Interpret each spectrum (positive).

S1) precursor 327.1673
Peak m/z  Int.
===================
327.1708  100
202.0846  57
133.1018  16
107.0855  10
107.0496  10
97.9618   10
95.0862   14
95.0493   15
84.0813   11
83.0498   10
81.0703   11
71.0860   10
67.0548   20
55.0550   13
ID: Ion formula probably C17H24N2NaO3+. A better scan would help confirm this. tR 3.9 min.
Annotated peaks: m/z 55.0550 C4H7+ | m/z 67.0548 C5H7+ | m/z 71.0860 C5H11+ | m/z 81.0703 C6H9+ | m/z 83.0498 C5H7O+ | m/z 84.0813 C5H10N+ | m/z 95.0493 C6H7O+ | m/z 95.0862 C7H11+ | m/z 107.0496 C7H7O+ | m/z 107.0855 C8H11+ | m/z 133.1018 C10H13+ | m/z 202.0846 C10H13NNaO2+ | m/z 327.1708 C17H24N2NaO3+ (precursor)

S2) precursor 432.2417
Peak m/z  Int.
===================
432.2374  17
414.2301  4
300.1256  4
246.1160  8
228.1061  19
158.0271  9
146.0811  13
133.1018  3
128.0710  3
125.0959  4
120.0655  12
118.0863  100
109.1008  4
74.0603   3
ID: Formula candidates: C21H38NO6S+ (score 0.87, explains 97%). Top candidate: [M+H]+ of C21H37NO6S. Under C21H38NO6S+: assigned ions: 414.2301 C21H36NO5S+, 300.1256 C14H22NO4S+, 246.1160 C11H20NO3S+, 228.1061 C11H18NO2S+, 158.0271 C6H8NO2S+, 146.0811 C6H12NO3+, 125.0959 C8H13O+, 120.0655 C4H10NO3+, 118.0863 C5H12NO2+. tR 4.0 min.

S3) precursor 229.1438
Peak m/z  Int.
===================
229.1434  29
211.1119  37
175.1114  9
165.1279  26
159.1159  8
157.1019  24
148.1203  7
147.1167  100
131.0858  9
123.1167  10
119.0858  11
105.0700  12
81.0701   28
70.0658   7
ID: A weak lead: FA 12:2;O2, C12H20O4, [M+H]+. tR 4.0 min.
Annotated peaks: m/z 81.0701 C6H9+ | m/z 105.0700 C8H9+ | m/z 119.0858 C9H11+ | m/z 123.1167 C9H15+ | m/z 131.0858 C10H11+ | m/z 147.1167 C11H15+ | m/z 157.1019 C12H13+ | m/z 165.1279 C11H17O+ | m/z 175.1114 C12H15O+ | m/z 229.1434 C12H21O4+ (precursor)

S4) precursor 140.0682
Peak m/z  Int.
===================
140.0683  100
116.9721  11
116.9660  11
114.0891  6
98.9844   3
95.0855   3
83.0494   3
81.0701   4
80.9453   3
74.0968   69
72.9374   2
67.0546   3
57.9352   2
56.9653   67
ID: Not annotated. tR 4.0 min.

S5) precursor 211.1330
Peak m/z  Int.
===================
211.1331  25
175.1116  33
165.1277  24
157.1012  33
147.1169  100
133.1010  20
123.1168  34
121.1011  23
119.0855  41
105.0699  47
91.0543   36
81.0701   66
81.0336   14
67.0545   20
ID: A weak lead: FA 12:2;O2, C12H20O4, [M+H-H2O]+. tR 4.0 min.
Annotated peaks: m/z 67.0545 C5H7+ | m/z 81.0336 C5H5O+ | m/z 81.0701 C6H9+ | m/z 91.0543 C7H7+ | m/z 105.0699 C8H9+ | m/z 119.0855 C9H11+ | m/z 121.1011 C9H13+ | m/z 123.1168 C9H15+ | m/z 133.1010 C10H13+ | m/z 147.1169 C11H15+ | m/z 157.1012 C12H13+ | m/z 165.1277 C11H17O+ | m/z 175.1116 C12H15O+ | m/z 211.1331 C12H19O3+ (precursor)

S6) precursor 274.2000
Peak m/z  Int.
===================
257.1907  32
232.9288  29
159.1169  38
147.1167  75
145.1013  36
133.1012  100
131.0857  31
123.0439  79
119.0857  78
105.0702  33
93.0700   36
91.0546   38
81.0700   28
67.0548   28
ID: Ion formula probably C14H28NO4+. tR 4.1 min.
Annotated peaks: m/z 67.0548 C5H7+ | m/z 81.0700 C6H9+ | m/z 91.0546 C7H7+ | m/z 93.0700 C7H9+ | m/z 105.0702 C8H9+ | m/z 119.0857 C9H11+ | m/z 123.0439 C7H7O2+ | m/z 131.0857 C10H11+ | m/z 133.1012 C10H13+ | m/z 145.1013 C11H13+ | m/z 147.1167 C11H15+ | m/z 159.1169 C12H15+

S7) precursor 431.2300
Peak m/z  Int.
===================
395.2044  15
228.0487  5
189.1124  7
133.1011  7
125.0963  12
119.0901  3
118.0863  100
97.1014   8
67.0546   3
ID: Small ions: 133.1011 C10H13+, 125.0963 C8H13O+, 118.0863 C5H12NO2+, 97.1014 C7H13+. tR 4.1 min.

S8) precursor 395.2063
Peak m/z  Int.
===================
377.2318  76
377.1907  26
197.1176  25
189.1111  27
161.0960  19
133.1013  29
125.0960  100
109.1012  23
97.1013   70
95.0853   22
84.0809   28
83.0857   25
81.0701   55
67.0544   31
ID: Small ions: 133.1013 C10H13+, 125.0960 C8H13O+, 109.1012 C8H13+, 97.1013 C7H13+, 95.0853 C7H11+, 84.0809 C5H10N+, 83.0857 C6H11+, 81.0701 C6H9+, 67.0544 C5H7+. tR 4.1 min.

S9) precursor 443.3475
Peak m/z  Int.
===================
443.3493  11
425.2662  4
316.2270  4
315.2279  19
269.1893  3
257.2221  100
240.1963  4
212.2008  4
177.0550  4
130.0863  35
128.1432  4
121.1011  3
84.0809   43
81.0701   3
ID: Ion C24H47N2O5+, likely [M+H]+ of C24H46N2O5; structure open. A better scan would help confirm this. tR 4.1 min.
Annotated peaks: m/z 84.0809 C5H10N+ | m/z 130.0863 C6H12NO2+ | m/z 177.0550 C10H9O3+ | m/z 212.2008 C13H26NO+ | m/z 257.2221 C14H29N2O2+ | m/z 315.2279 C16H31N2O4+ | m/z 443.3493 C24H47N2O5+ (precursor)

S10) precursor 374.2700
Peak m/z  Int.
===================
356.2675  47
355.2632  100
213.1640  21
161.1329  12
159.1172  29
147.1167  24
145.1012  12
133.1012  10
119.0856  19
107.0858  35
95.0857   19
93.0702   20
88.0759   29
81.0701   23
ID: Small ions: 161.1329 C12H17+, 159.1172 C12H15+, 147.1167 C11H15+, 145.1012 C11H13+, 133.1012 C10H13+, 119.0856 C9H11+, 107.0858 C8H11+, 95.0857 C7H11+, 93.0702 C7H9+, 88.0759 C4H10NO+, 81.0701 C6H9+. tR 4.1 min.

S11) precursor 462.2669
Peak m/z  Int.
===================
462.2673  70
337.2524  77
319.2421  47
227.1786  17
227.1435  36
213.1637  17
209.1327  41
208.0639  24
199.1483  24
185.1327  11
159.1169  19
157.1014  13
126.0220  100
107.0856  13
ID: Ion formula probably C26H40NO4S+. tR 4.1 min.
Annotated peaks: m/z 107.0856 C8H11+ | m/z 126.0220 C2H8NO3S+ | m/z 157.1014 C12H13+ | m/z 159.1169 C12H15+ | m/z 185.1327 C14H17+ | m/z 199.1483 C15H19+ | m/z 208.0639 C7H14NO4S+ | m/z 209.1327 C16H17+ | m/z 213.1637 C16H21+ | m/z 227.1435 C16H19O+ | m/z 227.1786 C17H23+ | m/z 319.2421 C24H31+ | m/z 337.2524 C24H33O+ | m/z 462.2673 C26H40NO4S+ (precursor)

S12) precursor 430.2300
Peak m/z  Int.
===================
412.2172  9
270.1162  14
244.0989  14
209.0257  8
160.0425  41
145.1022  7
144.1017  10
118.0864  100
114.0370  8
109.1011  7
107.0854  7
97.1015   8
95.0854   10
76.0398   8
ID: Small ions: 118.0864 C5H12NO2+, 109.1011 C8H13+, 107.0854 C8H11+, 97.1015 C7H13+, 95.0854 C7H11+, 76.0398 C2H6NO2+. tR 4.2 min.

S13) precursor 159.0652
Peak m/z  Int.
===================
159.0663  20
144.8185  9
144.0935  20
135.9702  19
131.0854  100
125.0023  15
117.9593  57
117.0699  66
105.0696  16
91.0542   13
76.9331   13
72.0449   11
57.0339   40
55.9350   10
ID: Ion formula probably C7H11O4+. A better scan would help confirm this. tR 4.2 min.

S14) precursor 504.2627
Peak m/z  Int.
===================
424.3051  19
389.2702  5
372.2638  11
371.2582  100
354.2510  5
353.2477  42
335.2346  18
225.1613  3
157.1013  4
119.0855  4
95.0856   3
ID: Ion C24H42NO8S+, likely [M+NH4]+ of C24H38O8S; structure open. tR 4.2 min.

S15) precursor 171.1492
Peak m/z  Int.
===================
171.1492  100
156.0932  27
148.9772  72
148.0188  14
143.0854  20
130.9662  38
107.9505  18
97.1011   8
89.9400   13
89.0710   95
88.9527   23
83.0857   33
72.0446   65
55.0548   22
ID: [M+H]+ of C9H18N2O; best candidate, uncertain: 3-Cyclohexyl-1,1-dimethylurea, CN(C)C(=O)NC1CCCCC1. tR 4.2 min.

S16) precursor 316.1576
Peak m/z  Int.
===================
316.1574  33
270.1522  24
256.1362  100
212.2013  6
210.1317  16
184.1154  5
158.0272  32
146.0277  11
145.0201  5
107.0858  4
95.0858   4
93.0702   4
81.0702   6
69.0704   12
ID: Ion formula probably C15H26NO4S+. A better scan would help confirm this. tR 4.2 min.
Annotated peaks: m/z 69.0704 C5H9+ | m/z 81.0702 C6H9+ | m/z 93.0702 C7H9+ | m/z 95.0858 C7H11+ | m/z 107.0858 C8H11+ | m/z 146.0277 C5H8NO2S+ | m/z 158.0272 C6H8NO2S+ | m/z 184.1154 C10H18NS+ | m/z 210.1317 C12H20NS+ | m/z 212.2013 C13H26NO+ | m/z 256.1362 C13H22NO2S+ | m/z 270.1522 C14H24NO2S+ | m/z 316.1574 C15H26NO4S+ (precursor)

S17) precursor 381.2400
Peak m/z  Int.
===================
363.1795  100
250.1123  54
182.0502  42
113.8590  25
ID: Composition C23H34NaO3+; not identified further. This ion alone may not settle the call. tR 4.2 min.

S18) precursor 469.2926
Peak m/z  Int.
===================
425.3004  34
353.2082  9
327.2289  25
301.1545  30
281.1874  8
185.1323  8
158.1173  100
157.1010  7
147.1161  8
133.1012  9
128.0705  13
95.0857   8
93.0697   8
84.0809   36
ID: Small ions: 157.1010 C12H13+, 147.1161 C11H15+, 133.1012 C10H13+, 128.0705 C6H10NO2+, 95.0857 C7H11+, 93.0697 C7H9+, 84.0809 C5H10N+. tR 4.3 min.

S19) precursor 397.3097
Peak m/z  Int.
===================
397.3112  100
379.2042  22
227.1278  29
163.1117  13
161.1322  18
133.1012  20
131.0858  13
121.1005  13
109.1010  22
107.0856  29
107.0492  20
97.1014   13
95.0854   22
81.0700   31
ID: Ion formula probably C27H41O2+. tR 4.3 min.
Annotated peaks: m/z 81.0700 C6H9+ | m/z 95.0854 C7H11+ | m/z 97.1014 C7H13+ | m/z 107.0492 C7H7O+ | m/z 107.0856 C8H11+ | m/z 109.1010 C8H13+ | m/z 121.1005 C9H13+ | m/z 131.0858 C10H11+ | m/z 133.1012 C10H13+ | m/z 161.1322 C12H17+ | m/z 163.1117 C11H15O+ | m/z 397.3112 C27H41O2+ (precursor)

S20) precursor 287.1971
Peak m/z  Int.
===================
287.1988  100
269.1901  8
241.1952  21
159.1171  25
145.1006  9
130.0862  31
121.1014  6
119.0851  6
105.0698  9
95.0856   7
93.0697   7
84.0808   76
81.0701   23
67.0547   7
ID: Formula candidates: C14H27N2O4+ (score 0.86, explains 82%). Top candidate: [M+H]+ of C14H26N2O4. Under C14H27N2O4+: fragment formulas: 159.1171 C12H15+, 145.1006 C11H13+, 130.0862 C6H12NO2+, 121.1014 C9H13+, 119.0851 C9H11+, 105.0698 C8H9+, 95.0856 C7H11+, 93.0697 C7H9+, 84.0808 C5H10N+, 81.0701 C6H9+, 67.0547 C5H7+. tR 4.3 min.

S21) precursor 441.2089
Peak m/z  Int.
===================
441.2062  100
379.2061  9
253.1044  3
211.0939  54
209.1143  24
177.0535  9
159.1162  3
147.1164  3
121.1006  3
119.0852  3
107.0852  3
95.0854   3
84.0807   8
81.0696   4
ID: Small ions: 159.1162 C12H15+, 147.1164 C11H15+, 121.1006 C9H13+, 107.0852 C8H11+, 84.0807 C5H10N+, 81.0696 C6H9+. tR 4.3 min.

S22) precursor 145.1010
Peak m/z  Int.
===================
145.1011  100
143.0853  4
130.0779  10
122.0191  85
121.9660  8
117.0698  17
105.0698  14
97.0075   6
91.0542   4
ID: Composition C11H13+; not identified further. tR 4.3 min.

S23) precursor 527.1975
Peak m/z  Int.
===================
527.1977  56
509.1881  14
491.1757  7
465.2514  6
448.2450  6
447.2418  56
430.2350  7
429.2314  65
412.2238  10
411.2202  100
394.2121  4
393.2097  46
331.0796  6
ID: Mass differences fit H2O to 509.1881, SO3 to 447.2418. Formula candidates: C25H36ClN2O6S+ (score 0.10, explains 88%). tR 4.3 min.

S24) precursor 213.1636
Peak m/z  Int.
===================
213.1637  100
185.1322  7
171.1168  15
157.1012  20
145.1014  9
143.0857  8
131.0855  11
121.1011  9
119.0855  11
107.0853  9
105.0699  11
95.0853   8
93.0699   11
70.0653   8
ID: Mass differences fit C2H4 to 185.1322, C3H6 to 171.1168, C4H8 to 157.1012, C5H8 to 145.1014. Small ions: 171.1168 C13H15+, 157.1012 C12H13+, 145.1014 C11H13+, 143.0857 C11H11+, 131.0855 C10H11+, 121.1011 C9H13+, 119.0855 C9H11+, 107.0853 C8H11+, 105.0699 C8H9+, 95.0853 C7H11+, 93.0699 C7H9+. tR 4.3 min.

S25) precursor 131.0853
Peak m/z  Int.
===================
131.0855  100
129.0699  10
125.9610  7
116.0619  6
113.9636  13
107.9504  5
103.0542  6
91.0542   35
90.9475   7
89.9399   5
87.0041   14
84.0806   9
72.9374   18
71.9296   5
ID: Mass differences fit C2H4 to 103.0542. Small ions: 129.0699 C10H9+, 103.0542 C8H7+, 91.0542 C7H7+. tR 4.3 min.

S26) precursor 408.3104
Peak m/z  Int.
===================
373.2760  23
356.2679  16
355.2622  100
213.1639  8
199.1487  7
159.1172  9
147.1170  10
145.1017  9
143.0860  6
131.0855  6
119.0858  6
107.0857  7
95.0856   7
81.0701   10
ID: Ion C24H42NO4+, likely [M+NH4]+ of C24H38O4; structure open. Class: Steroids and steroid derivatives. tR 4.3 min.
Annotated peaks: m/z 81.0701 C6H9+ | m/z 95.0856 C7H11+ | m/z 107.0857 C8H11+ | m/z 119.0858 C9H11+ | m/z 131.0855 C10H11+ | m/z 143.0860 C11H11+ | m/z 145.1017 C11H13+ | m/z 147.1170 C11H15+ | m/z 159.1172 C12H15+ | m/z 199.1487 C15H19+ | m/z 213.1639 C16H21+ | m/z 355.2622 C24H35O2+
Possible structures for C24H38O4 [M+NH4]+ (probability): 0.30 Apocholic acid, CC(CCC(=O)O)C1CCC2=C3CCC4CC(O)CCC4(C)C3CC(O)C21C | 0.24 7alpha-hydroxy-3-oxo-5beta-cholan-24-oate, CC(CCC(=O)O)C1CCC2C3C(O)CC4CC(=O)CCC4(C)C3CCC12C | 0.09 CC(CCC(=O)O)C1CCC2C3CC(=O)C4CC(O)CCC4(C)C3CCC12C | 0.03 3beta-Hydroxy-11-oxo-5beta-cholan-24-oic Acid, CC(CCC(=O)O)C1CCC2C3CCC4CC(O)CCC4(C)C3C(=O)CC12C | 0.34 something else

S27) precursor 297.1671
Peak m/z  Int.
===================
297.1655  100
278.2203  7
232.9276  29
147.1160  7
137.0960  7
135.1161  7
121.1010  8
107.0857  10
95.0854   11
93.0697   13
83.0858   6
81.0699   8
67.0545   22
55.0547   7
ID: Small ions: 121.1010 C9H13+, 107.0857 C8H11+, 95.0854 C7H11+, 93.0697 C7H9+, 83.0858 C6H11+, 81.0699 C6H9+, 67.0545 C5H7+, 55.0547 C4H7+. tR 4.3 min.

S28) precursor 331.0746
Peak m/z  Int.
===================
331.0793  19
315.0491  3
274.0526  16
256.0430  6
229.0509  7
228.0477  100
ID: Ion formula probably C16H15N2O4S+. Class: Carboxylic acids and derivatives. tR 4.3 min.
Annotated peaks: m/z 228.0477 C13H10NOS+ | m/z 256.0430 C14H10NO2S+ | m/z 274.0526 C14H12NO3S+
Possible structures for C16H14N2O4S [M+H]+ (probability): 0.12 CC(C(=O)NCC(=O)O)c1ccc2oc(-c3cccs3)nc2c1 (in silico) | 0.88 something else

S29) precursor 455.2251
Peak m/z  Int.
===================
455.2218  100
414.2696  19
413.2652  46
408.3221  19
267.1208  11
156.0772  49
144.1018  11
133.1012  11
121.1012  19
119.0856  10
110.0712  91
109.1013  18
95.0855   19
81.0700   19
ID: Small ions: 144.1018 C7H14NO2+, 133.1012 C10H13+, 121.1012 C9H13+, 119.0856 C9H11+, 110.0712 C5H8N3+, 109.1013 C8H13+, 95.0855 C7H11+, 81.0700 C6H9+. tR 4.4 min.

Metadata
Species: Mus musculus
Acquired on: Q Exactive
Preparation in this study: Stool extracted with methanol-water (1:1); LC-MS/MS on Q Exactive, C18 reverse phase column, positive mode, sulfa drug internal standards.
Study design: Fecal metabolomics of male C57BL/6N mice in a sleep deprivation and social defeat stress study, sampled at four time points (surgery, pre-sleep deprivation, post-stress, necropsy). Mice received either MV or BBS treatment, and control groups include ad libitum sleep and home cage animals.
Sample metadata: material: stool; strain: C57BL/6N; method: C18 reverse phase, positive mode, Q Exactive; treatment: BBS (control); extract: methanol-water (1:1); time: necropsy; latitude and longitude as deposited: 42.06 N, 87.67 W; sleep: sleep deprivation
Title: ONR Primary - Stool
Repository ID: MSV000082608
